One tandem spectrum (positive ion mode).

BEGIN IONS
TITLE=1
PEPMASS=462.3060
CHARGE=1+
159.0652 100 C7H11O4+
385.2583 23 C21H37O6+ (loss of C2H7NO2)
427.2687 20 C23H39O7+ (loss of H2O + NH3)
287.2213 10 C16H31O4+
160.0685 7
325.2375 7 C19H33O4+
386.2618 5
57.0338 5 C3H5O+
428.2730 5
95.0855 5 C7H11+
END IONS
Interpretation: Ion formula probably C23H44NO8+. Retention 445 s.

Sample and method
Source: Baboon
Acquired on: Q Exactive
Preparation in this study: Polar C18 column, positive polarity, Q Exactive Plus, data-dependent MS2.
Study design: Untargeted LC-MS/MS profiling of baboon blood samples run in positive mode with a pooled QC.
Material: blood
Method: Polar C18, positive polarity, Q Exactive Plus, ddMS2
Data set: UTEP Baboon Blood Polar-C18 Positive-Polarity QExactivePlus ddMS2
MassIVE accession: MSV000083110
